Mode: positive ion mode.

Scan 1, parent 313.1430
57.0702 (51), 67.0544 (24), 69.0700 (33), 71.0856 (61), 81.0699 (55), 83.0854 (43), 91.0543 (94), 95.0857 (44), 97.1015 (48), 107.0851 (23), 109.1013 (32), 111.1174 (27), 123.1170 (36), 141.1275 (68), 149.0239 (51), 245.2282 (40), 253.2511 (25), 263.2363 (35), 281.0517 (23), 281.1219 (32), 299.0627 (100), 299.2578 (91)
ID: Low-mass fragments fit 141.1275 C9H17O+, 123.1170 C9H15+, 111.1174 C8H15+, 109.1013 C8H13+, 107.0851 C8H11+, 97.1015 C7H13+, 95.0857 C7H11+, 91.0543 C7H7+, 83.0854 C6H11+, 81.0699 C6H9+, 71.0856 C5H11+, 69.0700 C5H9+, 67.0544 C5H7+, 57.0702 C4H9+. No formula scored well. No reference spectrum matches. The spectrum may be mixed. Eluted at 925 s. CE 32.

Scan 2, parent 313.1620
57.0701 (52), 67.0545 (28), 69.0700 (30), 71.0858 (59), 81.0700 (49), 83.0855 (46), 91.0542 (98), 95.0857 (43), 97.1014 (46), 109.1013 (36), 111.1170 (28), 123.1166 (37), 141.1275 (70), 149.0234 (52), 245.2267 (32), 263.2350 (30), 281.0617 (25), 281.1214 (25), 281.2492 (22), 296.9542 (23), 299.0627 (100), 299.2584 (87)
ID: Reads as siloxane background ion. A better scan would help confirm this. The spectrum may be mixed. Eluted at 925 s. CE 32.

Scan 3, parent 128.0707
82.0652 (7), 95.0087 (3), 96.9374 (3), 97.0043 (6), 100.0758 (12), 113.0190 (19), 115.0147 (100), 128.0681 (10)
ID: Tentative composition C6H10NO2+. The call may need more than this one scan. Some main peaks are unassigned, so the spectrum may be mixed. Eluted at 924 s. CE 32.

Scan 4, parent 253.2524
57.0700 (72, C4H9+ (loss of C13H24O)), 67.0545 (25, C5H7+ (loss of C12H26O)), 69.0701 (16, C5H9+ (loss of C12H24O)), 71.0858 (70, C5H11+ (loss of C12H22O)), 81.0701 (52, C6H9+ (loss of C11H24O)), 83.0856 (21, C6H11+ (loss of C11H22O)), 84.9599 (21), 87.0810 (14, C5H11O+ (loss of C12H22)), 95.0853 (41, C7H11+ (loss of C10H22O)), 97.1011 (22, C7H13+ (loss of C10H20O)), 98.9844 (54), 109.1015 (35, C8H13+ (loss of C9H20O)), 111.1178 (15, C8H15+ (loss of C9H18O)), 123.1173 (48, C9H15+ (loss of C8H18O)), 141.0546 (49), 141.1276 (91, C9H17O+ (loss of C8H16)), 163.0065 (19), 175.0057 (35), 179.1078 (18), 197.1175 (100), 221.0126 (14), 235.2448 (20)
ID: Composition C17H33O+; not identified further. The spectrum may be mixed. Eluted at 926 s. CE 32.

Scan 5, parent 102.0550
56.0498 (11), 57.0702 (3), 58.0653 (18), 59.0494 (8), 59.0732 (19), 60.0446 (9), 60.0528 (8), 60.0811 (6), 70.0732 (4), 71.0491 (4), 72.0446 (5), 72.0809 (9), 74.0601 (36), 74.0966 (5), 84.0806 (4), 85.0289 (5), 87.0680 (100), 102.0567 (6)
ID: C4H8NO2+; most likely C4H7NO2 as [M+H]+. No structure assigned. The spectrum may be mixed. Eluted at 923 s. CE 32.

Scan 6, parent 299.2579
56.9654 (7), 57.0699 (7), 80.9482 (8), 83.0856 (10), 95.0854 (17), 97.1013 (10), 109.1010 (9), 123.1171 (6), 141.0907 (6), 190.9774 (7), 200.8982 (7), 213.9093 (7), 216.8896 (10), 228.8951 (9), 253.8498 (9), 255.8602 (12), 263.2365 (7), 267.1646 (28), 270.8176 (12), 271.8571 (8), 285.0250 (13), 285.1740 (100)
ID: Composition C18H35O3+; not identified further. A better scan would help confirm this. Some main peaks are unassigned, so the spectrum may be mixed. Eluted at 923 s. CE 32.

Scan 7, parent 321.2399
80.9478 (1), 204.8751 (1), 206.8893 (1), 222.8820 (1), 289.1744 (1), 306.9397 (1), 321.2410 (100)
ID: Composition C18H34NaO3+; not identified further. Another ion of the same compound would help confirm this. Eluted at 922 s. CE 32.

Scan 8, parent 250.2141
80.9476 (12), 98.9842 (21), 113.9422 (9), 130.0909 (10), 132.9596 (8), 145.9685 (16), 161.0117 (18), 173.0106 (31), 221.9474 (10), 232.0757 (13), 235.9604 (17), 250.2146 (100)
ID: Composition C14H29NNaO+; not identified further. Another ion of the same compound would help confirm this. Eluted at 926 s. CE 32.

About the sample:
Organism: Homo sapiens
Mass spectrometer: Thermo Q Exactive HF-X Orbitrap
Study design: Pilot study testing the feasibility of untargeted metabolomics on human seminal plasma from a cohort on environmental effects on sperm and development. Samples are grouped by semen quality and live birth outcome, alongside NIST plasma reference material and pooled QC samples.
Sample: material: seminal plasma; clinical group: normal semen quality; birth outcome: Live birth; chromatography: Reversed phase; Acquity UPLC HSS T3 C18 (100 x 2.1mm, 1.8um); seminal quality: NSQ
Data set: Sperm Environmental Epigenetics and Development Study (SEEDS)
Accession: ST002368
